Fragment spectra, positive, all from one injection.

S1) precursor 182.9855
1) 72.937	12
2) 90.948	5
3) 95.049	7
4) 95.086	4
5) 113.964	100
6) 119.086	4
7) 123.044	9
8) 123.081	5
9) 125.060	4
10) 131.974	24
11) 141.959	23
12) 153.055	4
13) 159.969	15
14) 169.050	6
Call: Likely inorganic or metal-containing ion. Estimated probability 0.80. It comes off at 2.7 min.

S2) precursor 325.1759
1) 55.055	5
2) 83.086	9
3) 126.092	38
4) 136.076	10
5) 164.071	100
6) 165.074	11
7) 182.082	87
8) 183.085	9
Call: Best ion formula, uncertain: C16H25N2O5+. A better scan would help confirm this. Estimated probability 0.75. It comes off at 2.7 min.
Fragment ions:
55.055 = C4H7+
83.086 = C6H11+
126.092 = C7H12NO+ (C9H13NO4 lost)
136.076 = C8H10NO+ (C8H15NO4 lost)
164.071 = C9H10NO2+ (C7H15NO3 lost)
182.082 = C9H12NO3+ (C7H13NO2 lost)

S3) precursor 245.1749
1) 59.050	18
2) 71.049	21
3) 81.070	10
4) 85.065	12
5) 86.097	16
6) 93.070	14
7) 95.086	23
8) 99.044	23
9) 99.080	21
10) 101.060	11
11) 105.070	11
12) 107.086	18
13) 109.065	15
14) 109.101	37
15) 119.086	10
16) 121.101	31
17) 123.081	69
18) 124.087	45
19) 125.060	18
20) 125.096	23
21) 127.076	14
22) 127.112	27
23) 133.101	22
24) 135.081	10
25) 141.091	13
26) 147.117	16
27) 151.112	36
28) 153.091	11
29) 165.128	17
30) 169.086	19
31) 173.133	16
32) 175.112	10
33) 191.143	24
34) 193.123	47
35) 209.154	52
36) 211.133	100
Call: Neutral losses: 2 H2O to 209.154, 3 H2O to 191.143. Low-mass fragments fit 141.091 C8H13O2+, 127.112 C8H15O+, 127.076 C7H11O2+, 125.096 C8H13O+, 124.087 C6H10N3+, 109.101 C8H13+, 101.060 C5H9O2+, 99.080 C6H11O+, 99.044 C5H7O2+, 95.086 C7H11+, 86.097 C5H12N+, 85.065 C5H9O+, 81.070 C6H9+, 71.049 C4H7O+, 59.050 C3H7O+. Often a marker: 86.097 (leucine or isoleucine immonium); isomers are possible. It comes off at 2.7 min.

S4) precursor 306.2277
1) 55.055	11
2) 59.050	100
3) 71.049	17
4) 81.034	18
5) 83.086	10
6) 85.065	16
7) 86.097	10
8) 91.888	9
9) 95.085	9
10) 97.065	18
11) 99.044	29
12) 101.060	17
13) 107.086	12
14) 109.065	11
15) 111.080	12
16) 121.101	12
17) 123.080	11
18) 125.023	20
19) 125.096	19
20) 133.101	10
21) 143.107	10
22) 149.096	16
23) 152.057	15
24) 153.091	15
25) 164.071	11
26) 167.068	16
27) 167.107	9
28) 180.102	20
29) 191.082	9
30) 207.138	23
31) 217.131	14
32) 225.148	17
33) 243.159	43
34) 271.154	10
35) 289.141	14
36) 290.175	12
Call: Best ion formula, uncertain: C15H32NO5+. A better scan would help confirm this. Estimated probability 0.75. It comes off at 2.7 min.
Fragment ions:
55.055 = C4H7+
59.050 = C3H7O+
71.049 = C4H7O+
81.034 = C5H5O+
83.086 = C6H11+
85.065 = C5H9O+
86.097 = C5H12N+
95.085 = C7H11+
97.065 = C6H9O+
99.044 = C5H7O2+
101.060 = C5H9O2+
107.086 = C8H11+ (C7H21NO5 lost)
109.065 = C7H9O+ (C8H23NO4 lost)
111.080 = C7H11O+ (C8H21NO4 lost)
121.101 = C9H13+ (C6H19NO5 lost)
123.080 = C8H11O+ (C7H21NO4 lost)
125.023 = C6H5O3+ (C9H27NO2 lost)
125.096 = C8H13O+ (C7H19NO4 lost)
133.101 = C10H13+ (C5H19NO5 lost)
143.107 = C8H15O2+ (C7H17NO3 lost)
149.096 = C10H13O+ (C5H19NO4 lost)
153.091 = C9H13O2+ (C6H19NO3 lost)
167.107 = C10H15O2+ (C5H17NO3 lost)
207.138 = C13H19O2+ (C2H13NO3 lost)
225.148 = C13H21O3+ (C2H11NO2 lost)
243.159 = C13H23O4+ (C2H9NO lost)

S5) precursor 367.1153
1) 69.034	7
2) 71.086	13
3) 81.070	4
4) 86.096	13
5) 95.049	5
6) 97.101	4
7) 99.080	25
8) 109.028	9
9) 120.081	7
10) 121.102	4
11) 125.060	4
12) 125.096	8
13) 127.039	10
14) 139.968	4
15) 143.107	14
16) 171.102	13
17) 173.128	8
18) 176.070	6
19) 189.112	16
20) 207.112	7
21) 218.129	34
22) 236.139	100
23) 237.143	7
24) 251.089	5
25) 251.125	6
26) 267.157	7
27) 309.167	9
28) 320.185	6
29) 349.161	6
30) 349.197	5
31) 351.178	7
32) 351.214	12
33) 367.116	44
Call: Low-mass fragments fit 173.128 C8H17N2O2+, 171.102 C9H15O3+, 143.107 C8H15O2+, 127.039 C6H7O3+, 125.096 C8H13O+, 120.081 C8H10N+, 109.028 C6H5O2+, 99.080 C6H11O+, 86.096 C5H12N+, 71.086 C5H11+, 69.034 C4H5O+. It comes off at 2.7 min.

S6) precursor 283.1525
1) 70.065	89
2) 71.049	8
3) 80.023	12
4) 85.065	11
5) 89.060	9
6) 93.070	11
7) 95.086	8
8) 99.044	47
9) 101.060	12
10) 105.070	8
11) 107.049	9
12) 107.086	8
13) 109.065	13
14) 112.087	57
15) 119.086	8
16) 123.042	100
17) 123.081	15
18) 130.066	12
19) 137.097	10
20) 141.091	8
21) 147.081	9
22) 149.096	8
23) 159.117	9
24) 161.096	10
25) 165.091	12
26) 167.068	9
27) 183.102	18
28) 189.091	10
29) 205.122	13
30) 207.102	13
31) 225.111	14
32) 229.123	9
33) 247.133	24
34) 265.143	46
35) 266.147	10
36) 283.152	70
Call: Neutral losses: H2O to 265.143, 2 H2O to 247.133. Low-mass fragments fit 165.091 C10H13O2+, 159.117 C12H15+, 149.096 C10H13O+, 141.091 C8H13O2+, 137.097 C9H13O+, 130.066 C9H8N+, 123.081 C8H11O+, 119.086 C9H11+, 112.087 C5H10N3+, 109.065 C7H9O+, 107.086 C8H11+, 107.049 C7H7O+, 105.070 C8H9+, 101.060 C5H9O2+, 99.044 C5H7O2+, 95.086 C7H11+, 93.070 C7H9+, 89.060 C4H9O2+, 85.065 C5H9O+, 71.049 C4H7O+, 70.065 C4H8N+. Often a marker: 70.065 (proline immonium); isomers are possible. It comes off at 2.7 min.

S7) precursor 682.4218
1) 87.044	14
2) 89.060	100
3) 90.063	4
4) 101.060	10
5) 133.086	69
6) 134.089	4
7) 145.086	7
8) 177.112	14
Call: C29H64NO16+; most likely C29H60O16 as [M+NH4]+. No structure assigned. Estimated probability 0.79. It comes off at 2.8 min.
Fragment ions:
87.044 = C4H7O2+
89.060 = C4H9O2+
101.060 = C5H9O2+
133.086 = C6H13O3+
145.086 = C7H13O3+
177.112 = C8H17O4+
Candidates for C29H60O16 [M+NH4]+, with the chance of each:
OCCOCCOCCOCCOCCOCCOCCOCC(O)COCCOCCOCCOCCOCCOCCO (in silico) 0.09
COC(O)COCCOCCOCCOCCOCCOCCOCCOCCOCCOCCOCCOCCOCCO 0.05
OCCOCCOCCOCCOCCOCCOCC(O)CC(O)COCCOCCOCCOCCOCCOCCO (in silico) 0.03
none of these 0.83

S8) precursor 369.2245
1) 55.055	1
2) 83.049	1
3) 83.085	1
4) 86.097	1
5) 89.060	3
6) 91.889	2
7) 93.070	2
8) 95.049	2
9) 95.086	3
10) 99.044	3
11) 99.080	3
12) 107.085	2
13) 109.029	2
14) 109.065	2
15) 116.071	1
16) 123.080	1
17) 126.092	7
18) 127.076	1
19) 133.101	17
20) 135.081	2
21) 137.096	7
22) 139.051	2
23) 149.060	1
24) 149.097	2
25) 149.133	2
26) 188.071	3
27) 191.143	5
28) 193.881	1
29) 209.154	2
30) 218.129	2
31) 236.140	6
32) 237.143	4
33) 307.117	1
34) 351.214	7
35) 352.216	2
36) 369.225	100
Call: Best ion formula, uncertain: C18H34NaO6+. A better scan would help confirm this. Estimated probability 0.81. It comes off at 2.8 min.
Fragment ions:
55.055 = C4H7+
83.049 = C5H7O+
83.085 = C6H11+
89.060 = C4H9O2+
93.070 = C7H9+
95.049 = C6H7O+
95.086 = C7H11+
99.044 = C5H7O2+
99.080 = C6H11O+
107.085 = C8H11+
109.029 = C6H5O2+
109.065 = C7H9O+
123.080 = C8H11O+
127.076 = C7H11O2+
133.101 = C10H13+
135.081 = C9H11O+
137.096 = C9H13O+
149.060 = C9H9O2+
149.097 = C10H13O+
149.133 = C11H17+
191.143 = C13H19O+ (C5H15NaO5 lost)
209.154 = C13H21O2+ (C5H13NaO4 lost)
351.214 = C18H32NaO5+ (H2O lost)
369.225 = precursor

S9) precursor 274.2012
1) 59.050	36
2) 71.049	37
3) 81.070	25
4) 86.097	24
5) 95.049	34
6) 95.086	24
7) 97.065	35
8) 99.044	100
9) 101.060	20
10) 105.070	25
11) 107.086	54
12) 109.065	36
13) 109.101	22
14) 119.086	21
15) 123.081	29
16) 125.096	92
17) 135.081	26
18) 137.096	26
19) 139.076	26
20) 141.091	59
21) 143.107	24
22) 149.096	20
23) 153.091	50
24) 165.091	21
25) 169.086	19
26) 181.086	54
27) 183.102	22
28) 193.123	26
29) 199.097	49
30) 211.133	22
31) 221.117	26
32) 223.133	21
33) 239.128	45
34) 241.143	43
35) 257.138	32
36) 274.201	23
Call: Best ion formula, uncertain: C14H28NO4+. Estimated probability 0.89. It comes off at 2.8 min.
Fragment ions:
59.050 = C3H7O+
71.049 = C4H7O+
81.070 = C6H9+ (C8H19NO4 lost)
95.049 = C6H7O+ (C8H21NO3 lost)
95.086 = C7H11+ (C7H17NO4 lost)
97.065 = C6H9O+ (C8H19NO3 lost)
99.044 = C5H7O2+ (C9H21NO2 lost)
101.060 = C5H9O2+ (C9H19NO2 lost)
105.070 = C8H9+ (C6H19NO4 lost)
107.086 = C8H11+ (C6H17NO4 lost)
109.065 = C7H9O+ (C7H19NO3 lost)
109.101 = C8H13+ (C6H15NO4 lost)
119.086 = C9H11+ (C5H17NO4 lost)
123.081 = C8H11O+ (C6H17NO3 lost)
125.096 = C8H13O+ (C6H15NO3 lost)
135.081 = C9H11O+ (C5H17NO3 lost)
137.096 = C9H13O+ (C5H15NO3 lost)
139.076 = C8H11O2+ (C6H17NO2 lost)
141.091 = C8H13O2+ (C6H15NO2 lost)
143.107 = C8H15O2+ (C6H13NO2 lost)
149.096 = C10H13O+ (C4H15NO3 lost)
193.123 = C12H17O2+ (C2H11NO2 lost)
211.133 = C12H19O3+ (C2H9NO lost)
274.201 = precursor

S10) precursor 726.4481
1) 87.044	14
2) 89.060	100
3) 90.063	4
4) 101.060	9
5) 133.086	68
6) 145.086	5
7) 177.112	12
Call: C31H68NO17+; most likely C31H64O17 as [M+NH4]+. No structure assigned. Likely class: Glycerolipids. Estimated probability 0.81. It comes off at 2.8 min.
Fragment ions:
87.044 = C4H7O2+
89.060 = C4H9O2+
101.060 = C5H9O2+
133.086 = C6H13O3+
145.086 = C7H13O3+
177.112 = C8H17O4+
Candidates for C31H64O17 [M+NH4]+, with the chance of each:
OCCOCCOCCOCCOCCOCCOCCOCC(O)COCCOCCOCCOCCOCCOCCOCCO (in silico) 0.07
OCCOCCOCCOCCOCCOCCOCCOCCOCC(O)COCCOCCOCCOCCOCCOCCO (in silico) 0.03
none of these 0.90

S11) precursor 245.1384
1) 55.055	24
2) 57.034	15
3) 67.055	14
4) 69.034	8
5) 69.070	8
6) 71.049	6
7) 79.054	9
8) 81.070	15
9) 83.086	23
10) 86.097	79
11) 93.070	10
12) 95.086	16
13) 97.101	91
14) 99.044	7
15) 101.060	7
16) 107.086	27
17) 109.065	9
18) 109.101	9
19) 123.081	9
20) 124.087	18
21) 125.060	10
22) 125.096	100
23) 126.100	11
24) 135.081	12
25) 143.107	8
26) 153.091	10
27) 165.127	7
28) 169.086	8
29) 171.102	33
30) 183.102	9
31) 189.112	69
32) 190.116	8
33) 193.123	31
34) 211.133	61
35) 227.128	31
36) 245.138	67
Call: Neutral losses: H2O to 227.128, C6H10O5 to 83.086. Low-mass fragments fit 171.102 C9H15O3+, 169.086 C9H13O3+, 165.127 C11H17O+, 143.107 C8H15O2+, 125.096 C8H13O+, 125.060 C7H9O2+, 124.087 C6H10N3+, 123.081 C8H11O+, 109.101 C8H13+, 109.065 C7H9O+, 107.086 C8H11+, 101.060 C5H9O2+, 99.044 C5H7O2+, 97.101 C7H13+, 95.086 C7H11+, 93.070 C7H9+, 86.097 C5H12N+, 83.086 C6H11+, 81.070 C6H9+, 79.054 C6H7+, 71.049 C4H7O+, 69.070 C5H9+, 69.034 C4H5O+, 67.055 C5H7+, 57.034 C3H5O+, 55.055 C4H7+. Often a marker: 86.097 (leucine or isoleucine immonium); isomers are possible. It comes off at 2.8 min.

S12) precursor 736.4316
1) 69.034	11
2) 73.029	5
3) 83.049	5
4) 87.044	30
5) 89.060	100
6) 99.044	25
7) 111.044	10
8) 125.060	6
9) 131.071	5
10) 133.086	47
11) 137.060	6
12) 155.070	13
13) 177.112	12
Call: C32H66NO17+; most likely C32H62O17 as [M+NH4]+. No structure assigned. Estimated probability 0.88. It comes off at 2.9 min.
Fragment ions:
69.034 = C4H5O+
73.029 = C3H5O2+
83.049 = C5H7O+
87.044 = C4H7O2+
89.060 = C4H9O2+
99.044 = C5H7O2+
111.044 = C6H7O2+
125.060 = C7H9O2+
131.071 = C6H11O3+
133.086 = C6H13O3+
137.060 = C8H9O2+
155.070 = C8H11O3+
177.112 = C8H17O4+
Candidates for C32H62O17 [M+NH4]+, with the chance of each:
OCCOCCOCCOCCOCCOCCOCCOC1COC2C(OCCOCCOCCOCCOCCOCCO)COC12 (in silico) 0.12
none of these 0.88

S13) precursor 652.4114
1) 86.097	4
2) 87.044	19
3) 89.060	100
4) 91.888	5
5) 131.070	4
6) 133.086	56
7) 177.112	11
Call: [M+NH4]+ of C28H58O15, probably HO-PEG14-OH, OCCOCCOCCOCCOCCOCCOCCOCCOCCOCCOCCOCCOCCOCCO. Likely class: Organooxygen compounds. Estimated probability 0.84. It comes off at 2.9 min.
Fragment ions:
87.044 = C4H7O2+
89.060 = C4H9O2+
131.070 = C6H11O3+
133.086 = C6H13O3+
177.112 = C8H17O4+
Candidates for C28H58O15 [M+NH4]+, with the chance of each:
HO-PEG14-OH, OCCOCCOCCOCCOCCOCCOCCOCCOCCOCCOCCOCCOCCOCCO 0.84
none of these 0.16

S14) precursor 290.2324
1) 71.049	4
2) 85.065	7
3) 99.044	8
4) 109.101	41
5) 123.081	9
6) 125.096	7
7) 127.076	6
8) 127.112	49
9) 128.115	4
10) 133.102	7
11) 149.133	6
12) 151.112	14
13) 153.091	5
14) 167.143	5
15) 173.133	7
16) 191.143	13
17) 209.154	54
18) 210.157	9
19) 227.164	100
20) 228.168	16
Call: C15H32NO4+; most likely C15H28O4 as [M+NH4]+. No structure assigned. Estimated probability 0.85. It comes off at 2.9 min.
Fragment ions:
71.049 = C4H7O+
85.065 = C5H9O+
99.044 = C5H7O2+ (C10H25NO2 lost)
109.101 = C8H13+ (C7H19NO4 lost)
123.081 = C8H11O+ (C7H21NO3 lost)
125.096 = C8H13O+ (C7H19NO3 lost)
127.076 = C7H11O2+ (C8H21NO2 lost)
127.112 = C8H15O+ (C7H17NO3 lost)
133.102 = C10H13+ (C5H19NO4 lost)
149.133 = C11H17+ (C4H15NO4 lost)
151.112 = C10H15O+ (C5H17NO3 lost)
153.091 = C9H13O2+ (C6H19NO2 lost)
173.133 = C13H17+ (C2H15NO4 lost)
191.143 = C13H19O+ (C2H13NO3 lost)
209.154 = C13H21O2+ (C2H11NO2 lost)
227.164 = C13H23O3+ (C2H9NO lost)

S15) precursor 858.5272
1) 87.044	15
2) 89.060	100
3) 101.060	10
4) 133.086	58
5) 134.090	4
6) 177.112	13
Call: Best ion formula, uncertain: C37H80NO20+. Estimated probability 0.69. It comes off at 3.0 min.
Fragment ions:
87.044 = C4H7O2+
89.060 = C4H9O2+
101.060 = C5H9O2+
133.086 = C6H13O3+
177.112 = C8H17O4+

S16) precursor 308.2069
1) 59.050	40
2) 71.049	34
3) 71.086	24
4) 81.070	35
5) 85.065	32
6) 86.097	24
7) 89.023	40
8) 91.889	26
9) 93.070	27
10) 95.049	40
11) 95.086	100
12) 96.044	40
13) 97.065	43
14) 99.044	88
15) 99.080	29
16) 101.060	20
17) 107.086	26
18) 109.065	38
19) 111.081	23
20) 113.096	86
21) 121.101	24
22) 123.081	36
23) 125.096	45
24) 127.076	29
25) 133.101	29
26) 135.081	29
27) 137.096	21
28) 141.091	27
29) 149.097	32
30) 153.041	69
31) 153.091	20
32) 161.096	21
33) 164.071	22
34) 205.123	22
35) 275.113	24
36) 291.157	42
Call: Best ion formula, uncertain: C14H30NO6+. Estimated probability 0.81. It comes off at 3.0 min.
Fragment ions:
59.050 = C3H7O+
71.049 = C4H7O+
71.086 = C5H11+
81.070 = C6H9+
85.065 = C5H9O+
89.023 = C3H5O3+
93.070 = C7H9+
95.049 = C6H7O+
95.086 = C7H11+
97.065 = C6H9O+
99.044 = C5H7O2+
99.080 = C6H11O+
101.060 = C5H9O2+
107.086 = C8H11+
109.065 = C7H9O+ (C7H21NO5 lost)
111.081 = C7H11O+ (C7H19NO5 lost)
113.096 = C7H13O+ (C7H17NO5 lost)
121.101 = C9H13+ (C5H17NO6 lost)
123.081 = C8H11O+ (C6H19NO5 lost)
125.096 = C8H13O+ (C6H17NO5 lost)
127.076 = C7H11O2+ (C7H19NO4 lost)
133.101 = C10H13+ (C4H17NO6 lost)
135.081 = C9H11O+ (C5H19NO5 lost)
137.096 = C9H13O+ (C5H17NO5 lost)
141.091 = C8H13O2+ (C6H17NO4 lost)
149.097 = C10H13O+ (C4H17NO5 lost)
153.091 = C9H13O2+ (C5H17NO4 lost)
161.096 = C11H13O+ (C3H17NO5 lost)
164.071 = C9H10NO2+ (C5H20O4 lost)
205.123 = C13H17O2+ (CH13NO4 lost)
